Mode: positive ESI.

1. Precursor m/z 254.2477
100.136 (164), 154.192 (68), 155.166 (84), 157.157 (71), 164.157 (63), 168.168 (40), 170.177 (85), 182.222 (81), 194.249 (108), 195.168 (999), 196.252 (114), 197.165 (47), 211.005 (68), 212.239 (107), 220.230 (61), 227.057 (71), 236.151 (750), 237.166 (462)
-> Best ion formula, uncertain: C16H32NO+. Some main peaks are unassigned, so the spectrum may be mixed. Retention time: 83.4 min.

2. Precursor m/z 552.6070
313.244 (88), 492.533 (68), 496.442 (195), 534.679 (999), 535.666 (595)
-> Best ion formula, uncertain: C37H78NO+. Retention time: 84.2 min.

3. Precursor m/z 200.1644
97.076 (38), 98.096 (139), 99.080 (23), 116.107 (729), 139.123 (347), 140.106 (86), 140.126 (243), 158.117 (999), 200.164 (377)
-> Losses from the precursor: C3H6 to 158.117. Peaks explained: 158.117 C8H16NO2+, 116.107 C6H14NO+, 98.096 C6H12N+. C11H22NO2+; most likely C11H21NO2 as [M+H]+. No structure assigned. (p = 0.74). Retention time: 83.5 min.

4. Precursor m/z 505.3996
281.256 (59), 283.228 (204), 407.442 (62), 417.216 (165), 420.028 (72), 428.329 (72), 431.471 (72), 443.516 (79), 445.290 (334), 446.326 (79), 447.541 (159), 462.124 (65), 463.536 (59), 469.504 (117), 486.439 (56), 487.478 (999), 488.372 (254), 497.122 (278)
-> Losses from the precursor: NH3 to 488.372. Fragments: 488.372 C30H50NO4+, 446.326 C27H44NO4+, 283.228 C17H31O3+. Best ion formula, uncertain: C30H53N2O4+. Retention time: 83.5 min.

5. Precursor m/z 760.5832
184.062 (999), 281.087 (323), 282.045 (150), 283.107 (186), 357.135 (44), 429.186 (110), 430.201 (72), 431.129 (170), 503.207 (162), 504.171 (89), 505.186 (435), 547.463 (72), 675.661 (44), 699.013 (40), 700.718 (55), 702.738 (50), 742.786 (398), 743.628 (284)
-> Best ion formula, uncertain: C42H83NO8P+. Some main peaks are unassigned, so the spectrum may be mixed. Retention time: 84.2 min.

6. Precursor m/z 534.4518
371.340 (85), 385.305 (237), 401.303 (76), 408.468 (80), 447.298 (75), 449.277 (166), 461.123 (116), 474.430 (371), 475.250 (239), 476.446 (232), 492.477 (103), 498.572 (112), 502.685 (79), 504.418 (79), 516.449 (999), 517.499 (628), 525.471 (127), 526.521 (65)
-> Losses from the precursor: C2H4O2 to 474.430. Best ion formula, uncertain: C33H60NO4+. A better scan would help confirm this. Retention time: 84.4 min.

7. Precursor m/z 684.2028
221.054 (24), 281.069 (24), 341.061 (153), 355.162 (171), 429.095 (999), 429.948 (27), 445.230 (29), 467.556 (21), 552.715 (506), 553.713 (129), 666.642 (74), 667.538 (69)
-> Likely siloxane background ion. A better scan would help confirm this. (p = 0.93). Retention time: 83.2 min.

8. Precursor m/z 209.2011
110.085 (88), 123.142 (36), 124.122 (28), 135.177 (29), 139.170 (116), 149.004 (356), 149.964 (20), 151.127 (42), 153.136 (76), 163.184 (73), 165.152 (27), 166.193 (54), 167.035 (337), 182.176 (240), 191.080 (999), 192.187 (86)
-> The ion is C13H25N2+. A better scan would help confirm this. Some main peaks are unassigned, so the spectrum may be mixed. Retention time: 84.0 min.

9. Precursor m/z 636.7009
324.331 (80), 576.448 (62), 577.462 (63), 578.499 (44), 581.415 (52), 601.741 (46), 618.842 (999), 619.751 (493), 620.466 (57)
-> Best ion formula, uncertain: C43H90NO+. Retention time: 84.2 min.

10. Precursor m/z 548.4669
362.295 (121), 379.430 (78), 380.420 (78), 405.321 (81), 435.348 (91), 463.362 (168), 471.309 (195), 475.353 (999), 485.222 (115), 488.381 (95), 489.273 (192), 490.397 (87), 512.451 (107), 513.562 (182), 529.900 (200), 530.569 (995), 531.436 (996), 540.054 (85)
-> Best ion formula, uncertain: C34H62NO4+. A better scan would help confirm this. Retention time: 83.6 min.

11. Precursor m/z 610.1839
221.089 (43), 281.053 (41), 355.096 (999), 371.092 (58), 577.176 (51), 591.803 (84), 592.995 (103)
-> Likely siloxane background ion. A better scan would help confirm this. (p = 0.93). Retention time: 84.5 min.

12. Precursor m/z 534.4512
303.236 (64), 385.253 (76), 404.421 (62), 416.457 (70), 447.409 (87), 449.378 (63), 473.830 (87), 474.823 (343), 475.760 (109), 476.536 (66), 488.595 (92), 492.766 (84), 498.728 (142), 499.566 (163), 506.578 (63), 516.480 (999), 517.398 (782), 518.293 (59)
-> Best ion formula, uncertain: C33H60NO4+. A better scan would help confirm this. Retention time: 83.3 min.

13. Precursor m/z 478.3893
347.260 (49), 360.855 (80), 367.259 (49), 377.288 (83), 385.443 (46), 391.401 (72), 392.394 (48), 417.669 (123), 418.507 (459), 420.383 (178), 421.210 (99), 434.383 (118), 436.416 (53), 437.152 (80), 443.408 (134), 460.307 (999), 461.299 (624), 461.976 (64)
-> Best ion formula, uncertain: C29H52NO4+. Some main peaks are unassigned, so the spectrum may be mixed. Retention time: 84.4 min.

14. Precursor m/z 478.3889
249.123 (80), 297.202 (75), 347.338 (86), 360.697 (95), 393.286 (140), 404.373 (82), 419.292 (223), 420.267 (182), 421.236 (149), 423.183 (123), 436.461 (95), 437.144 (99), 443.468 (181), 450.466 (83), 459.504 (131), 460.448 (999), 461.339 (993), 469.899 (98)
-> Best ion formula, uncertain: C29H52NO4+. Some main peaks are unassigned, so the spectrum may be mixed. Retention time: 83.3 min.

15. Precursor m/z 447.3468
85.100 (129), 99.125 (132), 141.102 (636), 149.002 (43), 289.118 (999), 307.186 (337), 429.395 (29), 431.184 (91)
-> Best ion formula, uncertain: C28H47O4+. A better scan would help confirm this. Some main peaks are unassigned, so the spectrum may be mixed. Retention time: 83.9 min.

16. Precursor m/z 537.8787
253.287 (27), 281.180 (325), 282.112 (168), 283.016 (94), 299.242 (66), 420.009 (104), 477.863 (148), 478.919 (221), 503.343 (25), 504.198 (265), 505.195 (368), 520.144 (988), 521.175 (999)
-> Likely inorganic or metal-containing ion. A better scan would help confirm this. (p = 0.78). Retention time: 84.3 min.

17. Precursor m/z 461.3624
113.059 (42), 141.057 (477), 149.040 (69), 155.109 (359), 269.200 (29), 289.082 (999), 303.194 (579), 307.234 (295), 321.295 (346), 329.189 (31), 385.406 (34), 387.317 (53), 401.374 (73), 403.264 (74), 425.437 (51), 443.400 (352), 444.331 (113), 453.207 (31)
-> Best ion formula, uncertain: C29H49O4+. A better scan would help confirm this. Some main peaks are unassigned, so the spectrum may be mixed. Retention time: 84.1 min.

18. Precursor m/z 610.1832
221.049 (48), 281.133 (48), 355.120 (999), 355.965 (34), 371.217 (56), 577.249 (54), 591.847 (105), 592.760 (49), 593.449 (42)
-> Likely siloxane background ion. A better scan would help confirm this. (p = 0.93). Retention time: 83.3 min.

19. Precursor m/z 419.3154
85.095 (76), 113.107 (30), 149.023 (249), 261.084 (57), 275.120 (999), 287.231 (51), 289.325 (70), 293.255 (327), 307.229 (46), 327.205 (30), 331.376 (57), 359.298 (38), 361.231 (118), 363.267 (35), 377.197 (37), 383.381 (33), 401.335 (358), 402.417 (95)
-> Best ion formula, uncertain: C26H43O4+. Some main peaks are unassigned, so the spectrum may be mixed. Retention time: 84.0 min.

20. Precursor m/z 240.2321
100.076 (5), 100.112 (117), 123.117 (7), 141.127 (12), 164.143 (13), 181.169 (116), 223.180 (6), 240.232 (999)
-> Best ion formula, uncertain: C15H30NO+. Retention time: 84.1 min.

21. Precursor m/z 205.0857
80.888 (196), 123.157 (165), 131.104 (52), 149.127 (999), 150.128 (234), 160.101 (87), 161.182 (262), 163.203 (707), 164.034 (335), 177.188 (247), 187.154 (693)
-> Best ion formula, uncertain: C12H13O3+. May be an in-source fragment. Some main peaks are unassigned, so the spectrum may be mixed. Retention time: 83.7 min.

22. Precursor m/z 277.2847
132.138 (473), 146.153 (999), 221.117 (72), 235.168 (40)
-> Fragments with one fitting formula: 146.153 C8H20NO+, 132.138 C7H18NO+. No confident formula. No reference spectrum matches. Retention time: 83.7 min.

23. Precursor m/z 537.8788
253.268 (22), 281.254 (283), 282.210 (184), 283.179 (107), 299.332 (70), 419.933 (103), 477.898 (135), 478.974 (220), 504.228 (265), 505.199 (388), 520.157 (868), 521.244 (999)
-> Likely inorganic or metal-containing ion. A better scan would help confirm this. (p = 0.78). Retention time: 83.2 min.

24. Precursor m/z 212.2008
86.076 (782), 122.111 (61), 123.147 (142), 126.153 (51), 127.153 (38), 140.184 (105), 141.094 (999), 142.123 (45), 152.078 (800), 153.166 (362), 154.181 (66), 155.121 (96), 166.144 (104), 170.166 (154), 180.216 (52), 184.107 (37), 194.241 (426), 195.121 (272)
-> Best ion formula, uncertain: C13H26NO+. Some main peaks are unassigned, so the spectrum may be mixed. Retention time: 83.9 min.

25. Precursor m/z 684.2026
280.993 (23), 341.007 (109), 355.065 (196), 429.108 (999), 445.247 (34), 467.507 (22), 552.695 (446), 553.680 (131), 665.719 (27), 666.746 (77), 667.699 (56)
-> Likely siloxane background ion. A better scan would help confirm this. (p = 0.93). Retention time: 84.4 min.

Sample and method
Source: Homo sapiens
Acquired on: LTQ Orbitrap Velos
Time: 12 h
Material: primary lung fibroblasts
Method: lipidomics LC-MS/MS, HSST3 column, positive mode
Treatment: mock infection (control)
Dataset: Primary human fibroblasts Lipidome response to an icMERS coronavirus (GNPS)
